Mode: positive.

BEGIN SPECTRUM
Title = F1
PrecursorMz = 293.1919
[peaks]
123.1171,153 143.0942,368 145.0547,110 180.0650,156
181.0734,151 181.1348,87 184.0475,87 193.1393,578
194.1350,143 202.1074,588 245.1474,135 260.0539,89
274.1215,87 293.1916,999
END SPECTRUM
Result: Fragments with one fitting formula: 123.1171 C9H15+. It comes off at 2.5 min.

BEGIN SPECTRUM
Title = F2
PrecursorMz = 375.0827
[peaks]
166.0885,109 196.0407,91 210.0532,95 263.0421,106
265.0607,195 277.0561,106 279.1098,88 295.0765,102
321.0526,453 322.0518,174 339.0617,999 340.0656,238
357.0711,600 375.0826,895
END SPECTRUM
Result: Ion formula probably C17H15N2O8+. Estimated probability 0.61. It comes off at 0.6 min.
Peaks: m/z 375.0826 C17H15N2O8+ (precursor) | m/z 357.0711 C17H13N2O7+ (H2O lost) | m/z 339.0617 C17H11N2O6+ (2 H2O lost) | m/z 321.0526 C17H9N2O5+ (3 H2O lost) | m/z 265.0607 C15H9N2O3+ (C2H6O5 lost) | m/z 263.0421 C12H9NO6+•

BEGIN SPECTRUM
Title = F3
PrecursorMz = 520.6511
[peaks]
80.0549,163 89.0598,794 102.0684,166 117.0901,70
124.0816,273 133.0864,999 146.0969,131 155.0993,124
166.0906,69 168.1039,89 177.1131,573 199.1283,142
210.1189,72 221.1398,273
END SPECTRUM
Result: Fragments with one fitting formula: 146.0969 C10H12N+, 89.0598 C4H9O2+. It comes off at 3.7 min.

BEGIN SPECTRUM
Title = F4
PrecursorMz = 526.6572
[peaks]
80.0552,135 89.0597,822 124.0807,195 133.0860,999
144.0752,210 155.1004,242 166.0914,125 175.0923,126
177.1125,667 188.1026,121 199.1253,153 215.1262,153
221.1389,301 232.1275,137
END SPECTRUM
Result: Fragments with one fitting formula: 89.0597 C4H9O2+. It comes off at 3.7 min.

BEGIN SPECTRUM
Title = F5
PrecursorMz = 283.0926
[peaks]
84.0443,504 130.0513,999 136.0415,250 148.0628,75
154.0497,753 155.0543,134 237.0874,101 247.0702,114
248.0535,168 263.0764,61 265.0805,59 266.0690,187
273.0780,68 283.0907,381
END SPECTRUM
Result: Neutral losses: CH2O2 to 237.0874, C5H7NO3 to 154.0497. Fragments with one fitting formula: 84.0443 C4H6NO+. It comes off at 0.7 min.

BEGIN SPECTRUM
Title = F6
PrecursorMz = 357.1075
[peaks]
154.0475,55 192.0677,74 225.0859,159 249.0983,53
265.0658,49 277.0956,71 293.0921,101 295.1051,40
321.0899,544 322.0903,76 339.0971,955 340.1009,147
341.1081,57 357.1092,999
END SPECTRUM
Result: Neutral losses: H2O to 339.0971, CH2O2 + H2O to 293.0921. It comes off at 2.5 min.

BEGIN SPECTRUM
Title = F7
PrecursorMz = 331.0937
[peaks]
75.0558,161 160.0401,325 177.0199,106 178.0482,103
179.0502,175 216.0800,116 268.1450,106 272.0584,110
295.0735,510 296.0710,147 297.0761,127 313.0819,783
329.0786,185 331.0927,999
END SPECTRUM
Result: Neutral losses: 2 H2O to 295.0735. Fragments with one fitting formula: 75.0558 C2H7N2O+. Ranked ion formulas (unconfirmed): C11H20N2NaO6S+ 0.44. It comes off at 2.0 min.

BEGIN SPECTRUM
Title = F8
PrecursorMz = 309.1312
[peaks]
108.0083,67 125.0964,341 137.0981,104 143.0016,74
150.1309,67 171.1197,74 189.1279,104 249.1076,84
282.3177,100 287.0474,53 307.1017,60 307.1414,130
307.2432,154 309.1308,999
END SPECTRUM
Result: Ion formula probably C14H22NaO6+. This scan alone may not settle the call. It comes off at 4.4 min.

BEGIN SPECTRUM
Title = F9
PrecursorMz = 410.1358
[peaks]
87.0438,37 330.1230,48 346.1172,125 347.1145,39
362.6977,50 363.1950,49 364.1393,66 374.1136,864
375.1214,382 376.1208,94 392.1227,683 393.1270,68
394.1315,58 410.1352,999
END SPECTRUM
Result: Ion formula probably C21H20N3O6+. Estimated probability 0.60. It comes off at 2.9 min.
Peaks: m/z 410.1352 C21H20N3O6+ (precursor) | m/z 375.1214 C21H17N3O4+• | m/z 374.1136 C21H16N3O4+ (2 H2O lost) | m/z 346.1172 C17H18N2O6+• | m/z 330.1230 C20H16N3O2+ (CH4O4 lost) | m/z 87.0438 C4H7O2+

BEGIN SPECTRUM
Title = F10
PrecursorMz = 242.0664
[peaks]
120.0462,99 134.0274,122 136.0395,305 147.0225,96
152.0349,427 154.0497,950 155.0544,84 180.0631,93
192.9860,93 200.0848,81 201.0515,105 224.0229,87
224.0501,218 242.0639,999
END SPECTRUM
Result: Ranked ion formulas (unconfirmed): C10H12NO6+ 0.44. It comes off at 0.9 min.

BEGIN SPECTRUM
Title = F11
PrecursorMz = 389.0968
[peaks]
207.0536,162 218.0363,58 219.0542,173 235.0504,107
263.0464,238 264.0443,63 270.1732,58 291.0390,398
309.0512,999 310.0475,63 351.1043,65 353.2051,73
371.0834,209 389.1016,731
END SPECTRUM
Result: No annotation. It comes off at 2.0 min.

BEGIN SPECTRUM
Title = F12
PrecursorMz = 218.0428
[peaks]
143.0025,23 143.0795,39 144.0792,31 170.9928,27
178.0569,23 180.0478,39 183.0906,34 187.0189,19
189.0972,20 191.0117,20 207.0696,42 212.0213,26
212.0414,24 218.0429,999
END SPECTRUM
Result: Composition C9H9NNaO4+; not identified further. This ion alone may not settle the call. It comes off at 1.9 min.

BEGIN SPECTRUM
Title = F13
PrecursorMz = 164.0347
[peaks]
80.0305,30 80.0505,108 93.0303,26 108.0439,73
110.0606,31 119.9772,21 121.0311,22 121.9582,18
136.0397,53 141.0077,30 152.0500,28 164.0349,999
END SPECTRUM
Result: Ion C8H6NO3+, likely [M+H]+ of C8H5NO3; structure open. Estimated probability 0.85. It comes off at 1.4 min.
Peaks: m/z 164.0349 C8H6NO3+ (precursor) | m/z 136.0397 C7H6NO2+ (CO lost) | m/z 108.0439 C6H6NO+ (C2O2 lost) | m/z 80.0505 C5H6N+ (C3O3 lost)
Candidates for C8H5NO3 [M+H]+, with the chance of each: N-Hydroxyphthalimide, O=C1c2ccccc2C(=O)N1O: 0.21 | 5-hydroxy-1,3-benzoxazole-4-carbaldehyde, O=Cc1c(O)ccc2ocnc12: 0.04 | not listed: 0.75

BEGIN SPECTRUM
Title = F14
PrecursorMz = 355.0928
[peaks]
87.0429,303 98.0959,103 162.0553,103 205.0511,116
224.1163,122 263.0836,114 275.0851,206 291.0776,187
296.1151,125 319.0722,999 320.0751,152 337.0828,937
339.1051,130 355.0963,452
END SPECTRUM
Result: Ion formula probably C18H15N2O6+. Estimated probability 0.90. It comes off at 2.6 min.
Peaks: m/z 355.0963 C18H15N2O6+ (precursor) | m/z 337.0828 C18H13N2O5+ (H2O lost) | m/z 319.0722 C18H11N2O4+ (2 H2O lost) | m/z 291.0776 C17H11N2O3+ (CH2O2 + H2O lost) | m/z 162.0553 C9H8NO2+ (C9H7NO4 lost)

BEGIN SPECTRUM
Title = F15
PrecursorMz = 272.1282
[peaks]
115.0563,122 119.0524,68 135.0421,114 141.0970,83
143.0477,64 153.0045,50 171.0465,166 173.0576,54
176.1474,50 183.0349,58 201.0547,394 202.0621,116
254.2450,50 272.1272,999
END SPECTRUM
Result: Composition C16H18NO3+; not identified further. It comes off at 4.5 min.

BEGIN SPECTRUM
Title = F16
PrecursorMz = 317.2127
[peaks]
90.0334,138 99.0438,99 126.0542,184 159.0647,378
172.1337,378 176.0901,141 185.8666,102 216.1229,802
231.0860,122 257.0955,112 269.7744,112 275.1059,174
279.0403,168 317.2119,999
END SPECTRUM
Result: Fragments with one fitting formula: 90.0334 C6H4N+. It comes off at 2.0 min.

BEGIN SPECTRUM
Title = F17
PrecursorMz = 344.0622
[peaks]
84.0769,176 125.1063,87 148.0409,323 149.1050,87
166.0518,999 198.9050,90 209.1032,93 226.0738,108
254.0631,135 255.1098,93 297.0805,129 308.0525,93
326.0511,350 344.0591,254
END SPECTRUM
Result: Neutral losses: H2O to 326.0511. Ranked ion formulas (unconfirmed): C10H16N3NaO7P+ 0.35. It comes off at 0.7 min.

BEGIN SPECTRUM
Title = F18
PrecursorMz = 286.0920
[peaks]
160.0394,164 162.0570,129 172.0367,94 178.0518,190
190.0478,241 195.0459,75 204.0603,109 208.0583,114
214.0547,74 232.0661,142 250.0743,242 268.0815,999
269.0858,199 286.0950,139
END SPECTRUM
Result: Ion formula probably C12H16NO7+. Estimated probability 0.89. It comes off at 0.5 min.
Peaks: m/z 286.0950 C12H16NO7+ (precursor) | m/z 268.0815 C12H14NO6+ (H2O lost) | m/z 160.0394 C9H6NO2+ (C3H10O5 lost)

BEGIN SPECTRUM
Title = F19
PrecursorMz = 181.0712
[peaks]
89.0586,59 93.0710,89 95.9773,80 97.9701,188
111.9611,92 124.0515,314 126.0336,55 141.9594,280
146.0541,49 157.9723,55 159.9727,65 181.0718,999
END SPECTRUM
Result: Ion formula probably C7H9N4O2+. This scan alone may not settle the call. It comes off at 1.3 min.

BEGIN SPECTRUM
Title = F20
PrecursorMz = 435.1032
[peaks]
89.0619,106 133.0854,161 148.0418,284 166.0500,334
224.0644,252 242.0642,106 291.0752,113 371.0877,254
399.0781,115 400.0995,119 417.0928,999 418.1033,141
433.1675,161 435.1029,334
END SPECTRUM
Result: Neutral losses: H2O to 417.0928, CH2O2 + H2O to 371.0877. Ranked ion formulas (unconfirmed): C19H18F2N4O4P+ 0.12. It comes off at 2.8 min.

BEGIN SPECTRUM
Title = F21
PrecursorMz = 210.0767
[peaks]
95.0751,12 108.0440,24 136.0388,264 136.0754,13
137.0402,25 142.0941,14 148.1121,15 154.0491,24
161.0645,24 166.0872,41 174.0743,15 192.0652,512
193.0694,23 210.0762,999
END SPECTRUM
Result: [M+H]+ of C10H11NO4, probably 2-hydroxy-5-(propanoylamino)benzoic acid, CCC(=O)Nc1ccc(O)c(C(=O)O)c1. Likely class: Benzene and substituted derivatives. Estimated probability 0.74. It comes off at 2.4 min.
Peaks: m/z 210.0762 C10H12NO4+ (precursor) | m/z 192.0652 C10H10NO3+ (H2O lost) | m/z 166.0872 C9H12NO2+ (CO2 lost) | m/z 136.0388 C7H6NO2+ (C3H6O2 lost) | m/z 108.0440 C6H6NO+ (C4H6O3 lost)
Candidates for C10H11NO4 [M+H]+, with the chance of each: 2-hydroxy-5-(propanoylamino)benzoic acid, CCC(=O)Nc1ccc(O)c(C(=O)O)c1: 0.74 | 5-amino-2-hydroxy-3-propanoylbenzoic acid, CCC(=O)c1cc(N)cc(C(=O)O)c1O: 0.05 | not listed: 0.21

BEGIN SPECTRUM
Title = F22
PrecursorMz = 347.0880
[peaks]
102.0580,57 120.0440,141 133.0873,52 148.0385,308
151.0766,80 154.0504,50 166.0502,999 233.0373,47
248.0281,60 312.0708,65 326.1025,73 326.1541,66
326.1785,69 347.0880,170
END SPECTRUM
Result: Ion C16H15N2O7+, likely [M+H]+ of C16H14N2O7; structure open. This scan alone may not settle the call. Estimated probability 0.92. It comes off at 2.9 min.
Peaks: m/z 347.0880 C16H15N2O7+ (precursor) | m/z 166.0502 C8H8NO3+ (C8H7NO4 lost) | m/z 154.0504 C7H8NO3+ (C9H7NO4 lost) | m/z 151.0766 C9H11O2+ (C7H4N2O5 lost) | m/z 120.0440 C7H6NO+

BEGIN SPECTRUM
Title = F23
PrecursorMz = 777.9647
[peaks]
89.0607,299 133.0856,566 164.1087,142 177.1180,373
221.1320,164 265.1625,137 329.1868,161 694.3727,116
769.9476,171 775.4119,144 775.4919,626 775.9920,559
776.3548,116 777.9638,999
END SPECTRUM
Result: Not annotated. It comes off at 3.7 min.

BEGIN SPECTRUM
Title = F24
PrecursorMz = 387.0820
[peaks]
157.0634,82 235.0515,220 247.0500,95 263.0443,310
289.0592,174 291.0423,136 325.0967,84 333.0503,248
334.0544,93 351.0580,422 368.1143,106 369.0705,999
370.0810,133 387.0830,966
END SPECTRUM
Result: Neutral losses: H2O to 369.0705, 3 H2O to 333.0503. Ranked ion formulas (unconfirmed): C16H14F3N2O6+ 0.34; C16H16N2NaO8+ 0.17; C16H17F2N2O5S+ 0.11. It comes off at 1.5 min.

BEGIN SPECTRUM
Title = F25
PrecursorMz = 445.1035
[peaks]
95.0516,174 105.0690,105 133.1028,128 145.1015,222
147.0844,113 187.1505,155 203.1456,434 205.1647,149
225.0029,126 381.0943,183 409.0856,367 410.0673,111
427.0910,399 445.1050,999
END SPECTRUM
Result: Neutral losses: H2O + NH3 to 410.0673. Fragments with one fitting formula: 145.1015 C11H13+. It comes off at 4.7 min.

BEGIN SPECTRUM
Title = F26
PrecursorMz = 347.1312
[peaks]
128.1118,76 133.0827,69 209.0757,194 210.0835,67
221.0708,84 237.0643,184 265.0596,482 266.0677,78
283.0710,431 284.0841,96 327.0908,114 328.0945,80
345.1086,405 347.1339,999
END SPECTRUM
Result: No confident match or formula. It comes off at 2.4 min.

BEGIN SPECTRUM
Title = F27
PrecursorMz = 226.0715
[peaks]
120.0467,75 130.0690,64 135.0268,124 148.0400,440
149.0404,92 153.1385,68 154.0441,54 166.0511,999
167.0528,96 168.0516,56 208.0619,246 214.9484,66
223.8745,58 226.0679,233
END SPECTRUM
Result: Ion C10H12NO5+, likely [M+H]+ of C10H11NO5; structure open. Estimated probability 0.84. It comes off at 2.3 min.
Peaks: m/z 166.0511 C8H8NO3+ (C2H4O2 lost) | m/z 148.0400 C8H6NO2+ (C2H6O3 lost)

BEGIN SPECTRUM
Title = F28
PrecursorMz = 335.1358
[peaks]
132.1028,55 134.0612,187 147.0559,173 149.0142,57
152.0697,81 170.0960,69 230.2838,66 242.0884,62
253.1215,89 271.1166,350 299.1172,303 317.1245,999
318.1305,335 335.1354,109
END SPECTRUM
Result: Neutral losses: H2O to 317.1245. Fragments with one fitting formula: 170.0960 C12H12N+, 132.1028 C6H14NO2+. It comes off at 0.7 min.

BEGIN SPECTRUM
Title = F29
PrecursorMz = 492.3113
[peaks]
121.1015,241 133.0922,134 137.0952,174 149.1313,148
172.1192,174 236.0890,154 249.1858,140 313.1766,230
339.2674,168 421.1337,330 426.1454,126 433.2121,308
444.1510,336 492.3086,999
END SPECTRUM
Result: Fragments with one fitting formula: 172.1192 C6H14N5O+, 121.1015 C9H13+. It comes off at 5.1 min.

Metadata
Species: Homo sapiens
Acquired on: maXis impact HD
Preparation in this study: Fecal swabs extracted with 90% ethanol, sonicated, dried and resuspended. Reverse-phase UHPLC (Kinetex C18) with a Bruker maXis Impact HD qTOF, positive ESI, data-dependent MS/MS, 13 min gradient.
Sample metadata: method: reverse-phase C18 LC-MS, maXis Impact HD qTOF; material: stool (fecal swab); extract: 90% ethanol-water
Data set: American Gut Phase 1 - Metabolomics
Tags: human, stool, fecal, metabolome
Accession: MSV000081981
